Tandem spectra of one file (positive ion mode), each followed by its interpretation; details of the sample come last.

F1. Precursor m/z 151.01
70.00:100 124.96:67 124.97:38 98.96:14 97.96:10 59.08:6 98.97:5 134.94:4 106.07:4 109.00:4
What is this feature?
Likely inorganic or metal-containing ion. A better scan would help confirm this. It comes off at 638 s.

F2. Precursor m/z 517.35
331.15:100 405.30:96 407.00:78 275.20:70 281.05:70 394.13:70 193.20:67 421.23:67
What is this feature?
Best ion formula, uncertain: C31H49O6+. It comes off at 642 s.

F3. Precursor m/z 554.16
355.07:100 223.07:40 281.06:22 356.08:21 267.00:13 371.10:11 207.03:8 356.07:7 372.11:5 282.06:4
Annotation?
Likely siloxane background ion. It comes off at 713 s.

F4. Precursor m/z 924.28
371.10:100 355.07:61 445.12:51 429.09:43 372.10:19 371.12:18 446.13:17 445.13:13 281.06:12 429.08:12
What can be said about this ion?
Likely siloxane background ion. A better scan would help confirm this. It comes off at 895 s.

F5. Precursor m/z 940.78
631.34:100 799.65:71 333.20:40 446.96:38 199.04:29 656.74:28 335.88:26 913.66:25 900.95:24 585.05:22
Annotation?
Best ion formula, uncertain: C63H103O5+. The selected precursor is its M+1 isotope peak. It comes off at 925 s.

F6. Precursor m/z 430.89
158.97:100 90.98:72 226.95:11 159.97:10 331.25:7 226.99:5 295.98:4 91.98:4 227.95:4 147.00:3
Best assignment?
Probably not a sample metabolite as such: salt cluster ion, C3H6O11S2F3Na4+. It comes off at 990 s.

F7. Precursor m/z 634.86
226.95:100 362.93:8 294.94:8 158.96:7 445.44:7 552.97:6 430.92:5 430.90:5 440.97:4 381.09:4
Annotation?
Likely inorganic or metal-containing ion. It comes off at 990 s.

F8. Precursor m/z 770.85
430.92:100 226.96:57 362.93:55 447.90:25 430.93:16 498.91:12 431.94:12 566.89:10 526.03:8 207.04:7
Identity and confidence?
Probably not a sample metabolite as such: salt cluster ion, C11H7O18F6Na10+. It comes off at 992 s.

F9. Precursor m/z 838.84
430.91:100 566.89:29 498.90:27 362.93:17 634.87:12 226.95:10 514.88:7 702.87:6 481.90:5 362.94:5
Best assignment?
Probably not a sample metabolite as such: salt cluster ion, C12H8O20F6Na11+. It comes off at 993 s.

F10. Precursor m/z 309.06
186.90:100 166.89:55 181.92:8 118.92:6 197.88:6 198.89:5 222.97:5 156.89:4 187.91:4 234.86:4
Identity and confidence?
Likely inorganic or metal-containing ion. It comes off at 993 s.

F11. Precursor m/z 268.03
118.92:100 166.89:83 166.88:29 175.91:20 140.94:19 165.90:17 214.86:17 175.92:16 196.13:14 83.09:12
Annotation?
Likely inorganic or metal-containing ion. It comes off at 994 s.

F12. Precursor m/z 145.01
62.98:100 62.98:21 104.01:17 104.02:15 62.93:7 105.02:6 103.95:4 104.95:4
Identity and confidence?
Likely inorganic or metal-containing ion. A better scan would help confirm this. It comes off at 1004 s.

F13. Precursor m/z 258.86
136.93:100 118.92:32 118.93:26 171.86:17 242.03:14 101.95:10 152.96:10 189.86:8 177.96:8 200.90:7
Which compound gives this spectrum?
Likely inorganic or metal-containing ion. It comes off at 1004 s.

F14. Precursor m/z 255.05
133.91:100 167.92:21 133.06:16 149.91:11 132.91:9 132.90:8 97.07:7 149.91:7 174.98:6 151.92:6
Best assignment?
Likely inorganic or metal-containing ion. It comes off at 1030 s.

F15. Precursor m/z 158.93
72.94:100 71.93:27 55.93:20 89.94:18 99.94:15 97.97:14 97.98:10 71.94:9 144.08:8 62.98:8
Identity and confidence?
Likely inorganic or metal-containing ion. It comes off at 1038 s.

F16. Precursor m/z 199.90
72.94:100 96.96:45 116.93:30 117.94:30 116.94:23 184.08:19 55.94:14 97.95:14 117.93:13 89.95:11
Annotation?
Likely inorganic or metal-containing ion. It comes off at 1072 s.

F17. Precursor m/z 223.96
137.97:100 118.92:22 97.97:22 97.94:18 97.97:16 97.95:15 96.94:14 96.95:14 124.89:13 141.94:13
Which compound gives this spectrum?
Likely inorganic or metal-containing ion. It comes off at 1122 s.

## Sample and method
Source given for the study: cover crops
Preparation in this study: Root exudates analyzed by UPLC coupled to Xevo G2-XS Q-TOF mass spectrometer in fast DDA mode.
Run details: material: root exudate
Title: CoverCrop RootExudates LCMS/MS DDA
